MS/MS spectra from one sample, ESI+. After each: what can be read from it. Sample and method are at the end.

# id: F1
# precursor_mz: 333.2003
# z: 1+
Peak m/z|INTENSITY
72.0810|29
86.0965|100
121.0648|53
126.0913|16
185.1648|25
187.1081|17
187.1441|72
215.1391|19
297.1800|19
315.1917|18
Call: Mass differences fit 2 H2O to 297.1800. Candidate ion formulas, none certain: C15H29N2O6+ (100% of fragment height). The first would be C15H28N2O6 as [M+H]+. Assuming C15H29N2O6+: fragments: 315.1917 C15H27N2O5+, 297.1800 C15H25N2O4+, 215.1391 C10H19N2O3+, 187.1441 C9H19N2O2+, 187.1081 C8H15N2O3+, 185.1648 C10H21N2O+, 126.0913 C7H12NO+, 121.0648 C8H9O+, 86.0965 C5H12N+, 72.0810 C4H10N+. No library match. Retention 32 s.

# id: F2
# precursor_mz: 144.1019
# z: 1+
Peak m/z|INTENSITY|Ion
70.0654|14|C4H8N+ (loss of C3H6O2)
72.0446|19|C3H6NO+ (loss of C4H8O)
73.0524|19|
74.0602|15|C3H8NO+ (loss of C4H6O)
84.0809|97|C5H10N+ (loss of C2H4O2)
84.9597|100|
98.0964|27|C6H12N+ (loss of CH2O2)
102.9702|15|
126.0913|50|C7H12NO+ (loss of H2O)
144.1019|67|C7H14NO2+ precursor
Call: Ion formula C7H14NO2+; adduct and structure open. Confidence 0.99. Retention 32 s.

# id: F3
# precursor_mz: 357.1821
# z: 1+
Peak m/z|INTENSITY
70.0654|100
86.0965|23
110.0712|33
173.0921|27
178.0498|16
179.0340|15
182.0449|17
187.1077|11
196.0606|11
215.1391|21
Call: By mass alone: 173.0921 C7H13N2O3+, 110.0712 C5H8N3+, 86.0965 C5H12N+, 70.0654 C4H8N+. Often a marker: 110.0712 (histidine immonium), 86.0965 (leucine or isoleucine immonium), 70.0654 (proline immonium); isomers are possible. No confident formula. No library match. Retention 34 s.

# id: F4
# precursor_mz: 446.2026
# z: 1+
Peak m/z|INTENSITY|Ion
72.0810|40|C4H10N+
86.0965|54|C5H12N+
89.0597|47|C4H9O2+
121.0648|54|C8H9O+
133.0859|41|
173.1284|55|
239.1490|100|C10H23O6+
248.1279|51|C14H18NO3+ (loss of C6H14O7)
266.1384|98|C14H20NO4+ (loss of C6H12O6)
428.1906|42|C20H30NO9+ (loss of H2O)
Call: C20H32NO10+; most likely C20H31NO10 as [M+H]+. No structure assigned. A better scan would help confirm this. Confidence 0.83. Retention 36 s.

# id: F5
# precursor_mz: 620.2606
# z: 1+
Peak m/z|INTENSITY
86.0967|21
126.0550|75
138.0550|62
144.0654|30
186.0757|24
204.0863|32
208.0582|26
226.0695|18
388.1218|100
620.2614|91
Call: By mass alone: 144.0654 C6H10NO3+, 138.0550 C7H8NO2+, 126.0550 C6H8NO2+, 86.0967 C5H12N+. Often a marker: 86.0967 (leucine or isoleucine immonium); isomers are possible. No confident formula. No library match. Retention 37 s.

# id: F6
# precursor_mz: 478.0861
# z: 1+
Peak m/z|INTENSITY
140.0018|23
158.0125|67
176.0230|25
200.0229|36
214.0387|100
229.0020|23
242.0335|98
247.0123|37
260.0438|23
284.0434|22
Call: No confident formula. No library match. Retention 37 s.

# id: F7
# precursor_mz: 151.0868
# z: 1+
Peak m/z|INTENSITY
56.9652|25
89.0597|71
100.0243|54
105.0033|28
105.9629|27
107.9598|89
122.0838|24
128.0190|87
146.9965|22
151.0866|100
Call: Ion formula probably C8H11N2O+. The call may need more than this one scan. Some main peaks are unassigned, so the spectrum may be mixed. Retention 37 s.

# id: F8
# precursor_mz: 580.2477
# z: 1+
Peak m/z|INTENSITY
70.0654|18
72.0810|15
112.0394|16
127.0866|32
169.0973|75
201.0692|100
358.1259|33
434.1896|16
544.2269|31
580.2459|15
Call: Mass differences fit 2 H2O to 544.2269, C6H10O4 to 434.1896. By mass alone: 169.0973 C8H13N2O2+, 127.0866 C6H11N2O+, 112.0394 C5H6NO2+, 72.0810 C4H10N+, 70.0654 C4H8N+. Often a marker: 70.0654 (proline immonium); isomers are possible. Candidate ion formulas, none certain: C31H38N3O6S+ (100% of fragment height). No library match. Retention 38 s.

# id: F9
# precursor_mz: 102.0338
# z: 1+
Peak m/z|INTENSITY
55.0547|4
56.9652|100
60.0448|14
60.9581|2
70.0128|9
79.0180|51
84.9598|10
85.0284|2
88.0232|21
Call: No confident formula. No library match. Retention 38 s.

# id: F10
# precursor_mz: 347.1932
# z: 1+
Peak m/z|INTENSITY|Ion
72.0810|56|C4H10N+
74.0603|44|C3H8NO+
86.0965|100|C5H12N+
129.1021|25|C6H13N2O+
132.1019|21|C6H14NO2+
143.0815|25|C6H11N2O2+
171.0764|33|C7H11N2O3+ (loss of C7H16N2O3)
185.1647|26|C10H21N2O+ (loss of C4H6N2O5)
188.1031|36|C7H14N3O3+ (loss of C7H13NO3)
216.0981|42|C8H14N3O4+ (loss of C6H13NO2)
Call: Tentatively Ser-Gln-Ile, CCC(C)C(NC(=O)C(CCC(N)=O)NC(=O)C(N)CO)C(=O)O or a related isomer (C14H26N4O6, [M+H]+). Confidence 0.51. Retention 39 s.
Ranked candidates for C14H26N4O6 [M+H]+: Ser-Gln-Ile, CCC(C)C(NC(=O)C(CCC(N)=O)NC(=O)C(N)CO)C(=O)O: 0.12 | Gln-Ser-Ile, CCC(C)C(NC(=O)C(CO)NC(=O)C(N)CCC(N)=O)C(=O)O: 0.05 | Ser-Gln-Leu, CC(C)CC(NC(=O)C(CCC(N)=O)NC(=O)C(N)CO)C(=O)O: 0.04 | Gln-Ser-Leu, CC(C)CC(NC(=O)C(CO)NC(=O)C(N)CCC(N)=O)C(=O)O: 0.03 | not listed: 0.76

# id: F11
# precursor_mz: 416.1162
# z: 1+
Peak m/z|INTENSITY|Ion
70.0668|28|
72.0825|13|
217.1184|36|
235.0578|16|C10H12NaO5+ (loss of C5H11NO6)
295.0779|27|C12H16NaO7+ (loss of C3H7NO4)
310.0890|11|C12H17NNaO7+ (loss of C3H6O4)
320.0737|13|
338.0843|30|C13H17NNaO8+ (loss of C2H6O3)
398.1059|100|C15H21NNaO10+ (loss of H2O)
416.1159|52|C15H23NNaO11+ precursor
Call: C15H23NNaO11+; most likely C15H23NO11 as [M+Na]+. No structure assigned. A better scan would help confirm this. Confidence 0.83. Retention 39 s.
Ranked candidates for C15H23NO11 [M+Na]+: CC(=O)NC1C(O)CC(O)(C(=O)O)OC1C(OC(C)=O)C(O)COC(C)=O: 0.14 | CC(=O)NC1C(O)CC(O)(C(=O)O)OC1C(O)C(COC(C)=O)OC(C)=O: 0.05 | CC(=O)NC(C(O)CC(=O)C(=O)O)C(O)C(OC(C)=O)C(O)COC(C)=O: 0.04 | CC(=O)NC1C(C(O)C(O)CO)OC(O)(C(=O)O)C(C(C)=O)(C(C)=O)C1O: 0.03 | not listed: 0.74

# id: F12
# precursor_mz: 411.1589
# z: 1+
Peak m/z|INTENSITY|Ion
150.0549|31|C8H8NO2+
178.0499|69|C9H8NO3+
179.0338|86|C9H7O4+
182.0448|73|C8H8NO4+
196.0604|76|C9H10NO4+
238.0709|53|
298.0913|43|C13H16NO7+ (loss of C2H11NO4)
316.1023|72|C13H18NO8+ (loss of C2H9NO3)
358.1134|100|C15H20NO9+ (loss of 2 H2O + NH3)
376.1238|65|C15H22NO10+ (loss of H2O + NH3)
Call: Tentatively CC(=O)NC1C(O)CC(O)(C(=O)O)OC1C(OC(C)=O)C(O)COC(C)=O or a related isomer (C15H23NO11, [M+NH4]+). Confidence 0.51. Retention 39 s.
Ranked candidates for C15H23NO11 [M+NH4]+: CC(=O)NC1C(O)CC(O)(C(=O)O)OC1C(OC(C)=O)C(O)COC(C)=O: 0.19 | CC(=O)NC1C(O)CC(O)(C(=O)O)OC1C(O)C(COC(C)=O)OC(C)=O: 0.07 | CC(=O)NC(C(O)CC(=O)C(=O)O)C(O)C(OC(C)=O)C(O)COC(C)=O: 0.06 | not listed: 0.68

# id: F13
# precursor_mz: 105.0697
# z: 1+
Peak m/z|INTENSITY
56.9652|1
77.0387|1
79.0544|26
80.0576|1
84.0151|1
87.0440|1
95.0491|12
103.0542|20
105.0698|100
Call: Ion formula C8H9+; adduct and structure open. Retention 43 s.

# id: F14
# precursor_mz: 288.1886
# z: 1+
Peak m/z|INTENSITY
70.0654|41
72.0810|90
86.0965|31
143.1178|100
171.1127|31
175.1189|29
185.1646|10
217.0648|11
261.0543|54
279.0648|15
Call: By mass alone: 86.0965 C5H12N+, 72.0810 C4H10N+, 70.0654 C4H8N+. Often a marker: 86.0965 (leucine or isoleucine immonium), 70.0654 (proline immonium); isomers are possible. No confident formula. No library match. Retention 45 s.

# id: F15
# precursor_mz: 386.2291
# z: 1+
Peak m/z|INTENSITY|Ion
70.0654|21|C4H8N+
72.0810|8|C4H10N+
86.0965|8|C5H12N+
116.0706|15|C5H10NO2+
130.0863|9|C6H12NO2+
142.1227|100|C8H16NO+
217.1183|8|C9H17N2O4+ (loss of C9H15NO2)
225.1598|12|C12H21N2O2+ (loss of C6H11NO4)
243.1700|16|C12H23N2O3+ (loss of C6H9NO3)
271.1648|15|C13H23N2O4+ (loss of C5H9NO2)
Call: Ion formula probably C18H32N3O6+. A better scan would help confirm this. Confidence 0.59. Retention 46 s.

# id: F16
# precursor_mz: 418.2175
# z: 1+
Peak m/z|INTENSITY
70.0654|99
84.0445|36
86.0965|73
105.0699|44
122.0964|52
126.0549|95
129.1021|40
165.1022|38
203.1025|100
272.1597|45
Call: Mass differences fit C6H10O4 to 272.1597. Candidate ion formulas, none certain: C18H32N3O8+ (100% of fragment height). The first would be C18H31N3O8 as [M+H]+. Assuming C18H32N3O8+: fragments: 272.1597 C12H22N3O4+, 203.1025 C8H15N2O4+, 165.1022 C9H13N2O+, 129.1021 C6H13N2O+, 126.0549 C6H8NO2+, 122.0964 C8H12N+, 105.0699 C8H9+, 86.0965 C5H12N+, 84.0445 C4H6NO+, 70.0654 C4H8N+. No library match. Retention 48 s.

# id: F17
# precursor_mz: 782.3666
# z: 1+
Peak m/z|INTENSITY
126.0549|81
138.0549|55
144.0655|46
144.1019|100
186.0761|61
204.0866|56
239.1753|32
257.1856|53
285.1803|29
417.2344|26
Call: By mass alone: 144.1019 C7H14NO2+, 144.0655 C6H10NO3+, 138.0549 C7H8NO2+, 126.0549 C6H8NO2+. No confident formula. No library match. Retention 50 s.

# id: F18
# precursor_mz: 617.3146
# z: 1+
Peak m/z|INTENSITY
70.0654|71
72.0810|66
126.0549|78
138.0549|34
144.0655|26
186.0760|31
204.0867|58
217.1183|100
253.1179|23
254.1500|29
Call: By mass alone: 144.0655 C6H10NO3+, 138.0549 C7H8NO2+, 126.0549 C6H8NO2+, 72.0810 C4H10N+, 70.0654 C4H8N+. Often a marker: 70.0654 (proline immonium); isomers are possible. No confident formula. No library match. Retention 52 s.

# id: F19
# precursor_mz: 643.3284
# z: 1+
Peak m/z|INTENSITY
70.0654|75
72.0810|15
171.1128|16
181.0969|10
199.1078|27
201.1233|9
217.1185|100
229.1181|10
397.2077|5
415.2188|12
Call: By mass alone: 171.1128 C8H15N2O2+, 72.0810 C4H10N+, 70.0654 C4H8N+. Often a marker: 70.0654 (proline immonium); isomers are possible. No confident formula. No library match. Retention 52 s.

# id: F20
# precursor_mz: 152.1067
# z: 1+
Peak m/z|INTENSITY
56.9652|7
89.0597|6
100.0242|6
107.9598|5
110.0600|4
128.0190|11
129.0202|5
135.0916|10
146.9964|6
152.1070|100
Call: Ion formula C9H14NO+; adduct and structure open. A better scan would help confirm this. Retention 54 s.

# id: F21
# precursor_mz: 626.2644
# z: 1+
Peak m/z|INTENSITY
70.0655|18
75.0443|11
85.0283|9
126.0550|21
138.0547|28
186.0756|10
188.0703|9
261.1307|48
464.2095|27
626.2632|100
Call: By mass alone: 138.0547 C7H8NO2+, 126.0550 C6H8NO2+, 85.0283 C4H5O2+, 75.0443 C3H7O2+, 70.0655 C4H8N+. Often a marker: 70.0655 (proline immonium); isomers are possible. No confident formula. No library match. Retention 54 s.

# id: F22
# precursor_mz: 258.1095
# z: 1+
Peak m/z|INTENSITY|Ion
70.0654|7|C4H8N+ (loss of C9H9NaO3)
72.0810|8|C4H10N+ (loss of C9H7NaO3)
86.0965|13|C5H12N+ (loss of C8H5NaO3)
89.0597|7|
100.0756|18|C5H10NO+ (loss of C8H7NaO2)
111.0916|7|
140.1070|11|C8H14NO+ (loss of C5H3NaO2)
187.0576|8|
234.9507|7|
258.1098|100|C13H17NNaO3+ precursor
Call: C13H17NNaO3+; most likely C13H17NO3 as [M+Na]+. No structure assigned. This ion alone may not settle the call. Confidence 0.88. Retention 54 s.

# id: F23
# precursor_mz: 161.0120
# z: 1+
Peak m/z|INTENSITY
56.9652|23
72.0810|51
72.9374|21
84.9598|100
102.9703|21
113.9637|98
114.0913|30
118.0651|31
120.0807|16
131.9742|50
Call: Reads as calcium adduct ion (CaC4H9O4+). A better scan would help confirm this. Confidence 0.71. Retention 55 s.

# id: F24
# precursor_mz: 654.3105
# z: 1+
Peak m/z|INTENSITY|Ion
84.0444|23|C4H6NO+
126.0549|100|C6H8NO2+
126.0913|29|C7H12NO+
138.0549|58|C7H8NO2+
144.0655|56|C6H10NO3+
144.1019|51|C7H14NO2+
186.0760|69|C8H12NO4+
204.0865|66|C8H14NO5+
271.1651|54|
289.1754|82|
Call: Ion formula probably C32H48NO13+. Confidence 0.59. Retention 56 s.

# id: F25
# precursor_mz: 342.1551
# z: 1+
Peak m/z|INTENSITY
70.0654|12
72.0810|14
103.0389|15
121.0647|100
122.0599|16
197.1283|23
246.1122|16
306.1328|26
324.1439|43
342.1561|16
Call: Mass differences fit H2O to 324.1439. Candidate ion formulas, none certain: C16H24NO7+ (86% of fragment height). The first would be C16H23NO7 as [M+H]+. Assuming C16H24NO7+: fragments: 324.1439 C16H22NO6+, 306.1328 C16H20NO5+, 246.1122 C14H16NO3+, 122.0599 C7H8NO+, 121.0647 C8H9O+, 103.0389 C4H7O3+, 72.0810 C4H10N+, 70.0654 C4H8N+. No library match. Retention 57 s.

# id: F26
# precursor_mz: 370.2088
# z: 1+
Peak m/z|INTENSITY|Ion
70.0654|100|C4H8N+
86.0964|17|C5H12N+
89.0597|47|C4H9O2+
110.0712|68|C5H8N3+
133.0859|25|
147.1168|16|C11H15+
187.1080|15|C8H15N2O3+ (loss of C8H13N3O2)
201.1233|75|C9H17N2O3+ (loss of C7H11N3O2)
223.1557|18|C11H19N4O+ (loss of C5H9NO4)
251.1504|18|C12H19N4O2+ (loss of C4H9NO3)
Call: C16H28N5O5+; most likely C16H27N5O5 as [M+H]+. No structure assigned. A better scan would help confirm this. Confidence 0.77. Retention 57 s.

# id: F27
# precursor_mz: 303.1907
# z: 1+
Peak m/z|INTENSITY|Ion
86.0965|44|C5H12N+
110.0712|22|
112.0756|35|C6H10NO+ (loss of C8H17NO4)
126.0913|38|C7H12NO+ (loss of C7H15NO4)
140.1069|72|C8H14NO+ (loss of C6H13NO4)
156.1020|16|C8H14NO2+ (loss of C6H13NO3)
157.1335|16|C8H17N2O+ (loss of C6H10O4)
174.1125|29|C8H16NO3+ (loss of C6H11NO2)
267.1699|35|C14H23N2O3+ (loss of 2 H2O)
285.1803|100|C14H25N2O4+ (loss of H2O)
Call: C14H27N2O5+; most likely C14H26N2O5 as [M+H]+. No structure assigned. A better scan would help confirm this. Confidence 0.87. Retention 57 s.

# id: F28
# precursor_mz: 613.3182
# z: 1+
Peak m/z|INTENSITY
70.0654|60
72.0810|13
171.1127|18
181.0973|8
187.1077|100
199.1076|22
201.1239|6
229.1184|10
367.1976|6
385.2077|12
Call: By mass alone: 171.1127 C8H15N2O2+, 72.0810 C4H10N+, 70.0654 C4H8N+. Often a marker: 70.0654 (proline immonium); isomers are possible. Candidate ion formulas, none certain: C26H49N2O14+ (94% of fragment height). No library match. Retention 60 s.

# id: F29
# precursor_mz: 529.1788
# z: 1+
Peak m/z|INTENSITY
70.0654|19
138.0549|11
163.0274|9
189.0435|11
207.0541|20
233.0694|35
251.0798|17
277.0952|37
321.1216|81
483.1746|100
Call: Mass differences fit CH2O2 to 483.1746. By mass alone: 138.0549 C7H8NO2+, 70.0654 C4H8N+. Often a marker: 70.0654 (proline immonium); isomers are possible. No confident formula. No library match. Retention 60 s.

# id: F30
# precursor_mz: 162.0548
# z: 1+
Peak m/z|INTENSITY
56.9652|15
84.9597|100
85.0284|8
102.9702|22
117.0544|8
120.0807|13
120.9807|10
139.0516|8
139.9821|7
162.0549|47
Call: Ion formula probably C9H8NO2+. A better scan would help confirm this. Some main peaks are unassigned, so the spectrum may be mixed. Retention 60 s.

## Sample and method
Organism: Homo sapiens
Instrument: Q Exactive
Study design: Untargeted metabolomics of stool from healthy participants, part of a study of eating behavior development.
Sample metadata: extract: ethanol-water (9:1); clinical group: healthy; method: C18 RP-UHPLC, Q Exactive, positive mode; material: stool
Project: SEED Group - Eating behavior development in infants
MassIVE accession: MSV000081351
